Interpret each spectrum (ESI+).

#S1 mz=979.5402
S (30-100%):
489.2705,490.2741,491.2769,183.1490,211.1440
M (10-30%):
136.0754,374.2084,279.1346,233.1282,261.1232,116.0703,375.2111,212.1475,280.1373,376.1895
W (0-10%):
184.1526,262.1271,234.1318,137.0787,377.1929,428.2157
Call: Best ion formula, uncertain: C50H73N8O12+. What was isolated is the M+2 isotope of that ion. Estimated probability 0.52. It comes off at 3.6 min.

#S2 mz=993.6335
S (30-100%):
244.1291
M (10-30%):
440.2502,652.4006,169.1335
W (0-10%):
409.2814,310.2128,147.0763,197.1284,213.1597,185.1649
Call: Fragments with one fitting formula: 169.1335 C9H17N2O+, 147.0763 C5H11N2O3+. No confident formula. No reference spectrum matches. It comes off at 3.6 min.

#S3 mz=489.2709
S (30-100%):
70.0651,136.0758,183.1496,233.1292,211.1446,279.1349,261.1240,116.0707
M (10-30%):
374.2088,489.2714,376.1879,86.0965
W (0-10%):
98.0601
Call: [M+H]+ of C25H36N4O6; a weak lead is CC(C)CC(N)C(=O)N1CCCC1C(=O)NC(Cc1ccc(O)cc1)C(=O)N1CCCC1C(=O)O or something close to it. Estimated probability 0.51. It comes off at 3.6 min.
Chance of each structure for C25H36N4O6 [M+H]+: CC(C)CC(N)C(=O)N1CCCC1C(=O)NC(Cc1ccc(O)cc1)C(=O)N1CCCC1C(=O)O 0.11; something else 0.89
Fragment ions: 489.2714 = precursor; 279.1349 = C14H19N2O4+; 261.1240 = C14H17N2O3+; 233.1292 = C13H17N2O2+; 211.1446 = C11H19N2O2+; 183.1496 = C10H19N2O+; 136.0758 = C8H10NO+; 116.0707 = C5H10NO2+; 98.0601 = C5H8NO+; 86.0965 = C5H12N+; 70.0651 = C4H8N+

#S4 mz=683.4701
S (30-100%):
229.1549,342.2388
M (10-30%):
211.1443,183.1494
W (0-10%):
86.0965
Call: Best ion formula, uncertain: C34H63N6O8+. Estimated probability 0.80. It comes off at 3.6 min.
Fragment ions: 342.2388 = C17H32N3O4+; 229.1549 = C11H21N2O3+; 211.1443 = C11H19N2O2+; 183.1494 = C10H19N2O+; 86.0965 = C5H12N+

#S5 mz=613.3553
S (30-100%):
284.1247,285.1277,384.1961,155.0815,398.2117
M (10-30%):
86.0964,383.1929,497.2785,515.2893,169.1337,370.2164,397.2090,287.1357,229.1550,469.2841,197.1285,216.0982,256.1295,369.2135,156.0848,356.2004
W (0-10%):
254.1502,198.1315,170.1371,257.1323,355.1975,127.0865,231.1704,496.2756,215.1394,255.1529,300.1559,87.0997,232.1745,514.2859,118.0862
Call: Likely formula C28H48N6O9 ([M+H]+, ion C28H49N6O9+). This scan alone may not settle the call. Estimated probability 0.85. It comes off at 3.6 min.
Fragment ions: 514.2859 = C23H40N5O8+ (C5H9NO lost); 496.2756 = C23H38N5O7+ (C5H11NO2 lost); 397.2090 = C18H29N4O6+; 383.1929 = C17H27N4O6+; 369.2135 = C17H29N4O5+; 300.1559 = C13H22N3O5+; 287.1357 = C11H19N4O5+; 285.1277 = C21H17O+; 284.1247 = C12H18N3O5+; 257.1323 = C20H17+; 256.1295 = C11H18N3O4+; 254.1502 = C12H20N3O3+; 231.1704 = C11H23N2O3+; 229.1550 = C11H21N2O3+; 216.0982 = C8H14N3O4+; 215.1394 = C10H19N2O3+; 197.1285 = C10H17N2O2+; 169.1337 = C9H17N2O+; 155.0815 = C7H11N2O2+; 127.0865 = C6H11N2O+; 118.0862 = C5H12NO2+; 86.0964 = C5H12N+

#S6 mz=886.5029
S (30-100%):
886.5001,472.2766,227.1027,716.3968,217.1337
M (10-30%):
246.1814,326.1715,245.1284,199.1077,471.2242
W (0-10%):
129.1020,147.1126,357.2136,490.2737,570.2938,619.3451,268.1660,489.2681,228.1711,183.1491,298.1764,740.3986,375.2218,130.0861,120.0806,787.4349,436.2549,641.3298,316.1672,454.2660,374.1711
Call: Fragments with one fitting formula: 147.1126 C6H15N2O2+, 129.1020 C6H13N2O+. No confident formula. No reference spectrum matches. It comes off at 3.6 min.

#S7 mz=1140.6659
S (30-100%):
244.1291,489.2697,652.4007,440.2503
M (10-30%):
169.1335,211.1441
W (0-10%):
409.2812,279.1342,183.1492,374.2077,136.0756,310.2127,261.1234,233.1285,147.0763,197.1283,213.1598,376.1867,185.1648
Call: Fragments with one fitting formula: 169.1335 C9H17N2O+, 147.0763 C5H11N2O3+, 136.0756 C8H10NO+. No confident formula. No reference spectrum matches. It comes off at 3.6 min.

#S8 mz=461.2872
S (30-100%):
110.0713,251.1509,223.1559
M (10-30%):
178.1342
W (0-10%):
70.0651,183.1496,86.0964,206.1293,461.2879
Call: Best ion formula, uncertain: C23H37N6O4+. This ion alone may not settle the call. Estimated probability 0.75. It comes off at 3.6 min.
Fragment ions: 461.2879 = precursor; 251.1509 = C12H19N4O2+; 223.1559 = C11H19N4O+; 206.1293 = C11H16N3O+; 183.1496 = C10H19N2O+; 178.1342 = C10H16N3+; 110.0713 = C5H8N3+; 86.0964 = C5H12N+; 70.0651 = C4H8N+

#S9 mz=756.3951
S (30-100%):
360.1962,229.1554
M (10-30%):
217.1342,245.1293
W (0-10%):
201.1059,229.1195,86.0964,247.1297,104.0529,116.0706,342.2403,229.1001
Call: Best ion formula, uncertain: C37H54N7O10+. This scan alone may not settle the call. Estimated probability 0.86. It comes off at 3.6 min.
Fragment ions: 342.2403 = C18H28N7+; 245.1293 = C14H17N2O2+; 229.1554 = C11H21N2O3+; 229.1195 = C11H13N6+; 217.1342 = C13H17N2O+; 116.0706 = C5H10NO2+; 86.0964 = C5H12N+

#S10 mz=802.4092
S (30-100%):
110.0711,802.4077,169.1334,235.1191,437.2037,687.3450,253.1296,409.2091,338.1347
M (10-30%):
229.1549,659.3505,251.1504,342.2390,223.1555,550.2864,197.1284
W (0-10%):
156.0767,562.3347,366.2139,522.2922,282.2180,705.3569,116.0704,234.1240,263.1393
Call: Likely formula C37H55N9O11 ([M+H]+, ion C37H56N9O11+). Estimated probability 0.87. It comes off at 3.7 min.
Fragment ions: 802.4077 = precursor; 705.3569 = C32H49N8O10+ (C5H7NO lost); 687.3450 = C32H47N8O9+ (C5H9NO2 lost); 659.3505 = C31H47N8O8+ (C6H9NO3 lost); 282.2180 = C15H28N3O2+; 263.1393 = C14H19N2O3+; 253.1296 = C11H17N4O3+; 251.1504 = C12H19N4O2+; 235.1191 = C11H15N4O2+; 234.1240 = C12H16N3O2+; 229.1549 = C11H21N2O3+; 223.1555 = C11H19N4O+; 197.1284 = C10H17N2O2+; 169.1334 = C9H17N2O+; 156.0767 = C6H10N3O2+; 116.0704 = C5H10NO2+; 110.0711 = C5H8N3+

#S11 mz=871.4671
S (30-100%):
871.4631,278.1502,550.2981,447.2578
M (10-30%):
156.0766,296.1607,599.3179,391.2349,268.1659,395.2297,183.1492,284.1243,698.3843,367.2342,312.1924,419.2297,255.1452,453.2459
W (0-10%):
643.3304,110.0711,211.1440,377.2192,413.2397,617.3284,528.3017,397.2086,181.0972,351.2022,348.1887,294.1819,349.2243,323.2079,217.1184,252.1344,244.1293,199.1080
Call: Fragments with one fitting formula: 156.0766 C6H10N3O2+, 110.0711 C5H8N3+. Commonly read as 110.0711 (histidine immonium), though other structures fit. No confident formula. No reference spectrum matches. It comes off at 3.6 min.

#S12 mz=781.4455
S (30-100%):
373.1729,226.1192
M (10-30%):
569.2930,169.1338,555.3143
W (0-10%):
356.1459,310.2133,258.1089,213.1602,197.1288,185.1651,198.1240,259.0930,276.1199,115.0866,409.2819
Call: Fragments with one fitting formula: 169.1338 C9H17N2O+, 115.0866 C5H11N2O+. No confident formula. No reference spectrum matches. It comes off at 3.6 min.

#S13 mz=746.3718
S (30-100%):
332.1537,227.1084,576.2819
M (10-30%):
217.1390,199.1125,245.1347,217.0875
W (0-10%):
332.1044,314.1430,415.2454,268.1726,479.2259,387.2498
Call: Best ion formula, uncertain: C35H52N7O11+. Estimated probability 0.51. It comes off at 3.6 min.
Fragment ions: 576.2819 = C30H42NO10+ (C5H10N6O lost); 332.1044 = C7H18N5O10+; 268.1726 = C7H22N7O4+; 245.1347 = C8H17N6O3+; 199.1125 = C14H15O+

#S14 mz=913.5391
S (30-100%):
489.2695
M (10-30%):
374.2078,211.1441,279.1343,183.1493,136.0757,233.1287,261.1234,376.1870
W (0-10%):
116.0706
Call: Fragments with one fitting formula: 136.0757 C8H10NO+, 116.0706 C5H10NO2+. Commonly read as 136.0757 (tyrosine immonium), though other structures fit. No confident formula. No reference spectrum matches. It comes off at 3.6 min.

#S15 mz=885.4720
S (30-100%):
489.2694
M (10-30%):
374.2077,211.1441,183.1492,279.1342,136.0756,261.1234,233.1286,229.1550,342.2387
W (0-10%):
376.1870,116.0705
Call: Fragments with one fitting formula: 136.0756 C8H10NO+, 116.0705 C5H10NO2+. Commonly read as 136.0756 (tyrosine immonium), though other structures fit. No confident formula. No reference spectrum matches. It comes off at 3.6 min.

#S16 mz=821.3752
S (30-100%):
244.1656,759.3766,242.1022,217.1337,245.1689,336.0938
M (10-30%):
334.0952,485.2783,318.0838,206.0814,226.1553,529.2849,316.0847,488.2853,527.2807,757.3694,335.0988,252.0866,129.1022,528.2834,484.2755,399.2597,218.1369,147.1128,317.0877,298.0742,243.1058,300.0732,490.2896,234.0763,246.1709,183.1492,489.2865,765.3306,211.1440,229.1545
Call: Fragments with one fitting formula: 147.1128 C6H15N2O2+, 129.1022 C6H13N2O+. No confident formula. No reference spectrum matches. It comes off at 3.6 min.

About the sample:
Organism or sample type: Escherichia coli
Acquired on: Orbitrap ID-X
Sample: method: Orbitrap ID-X LC-MS/MS; extract: XAD resin; medium: LB
Project: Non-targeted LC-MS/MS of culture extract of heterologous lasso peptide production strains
Keywords: Lasso Peptides, Heterologous Production, Natural Products
MassIVE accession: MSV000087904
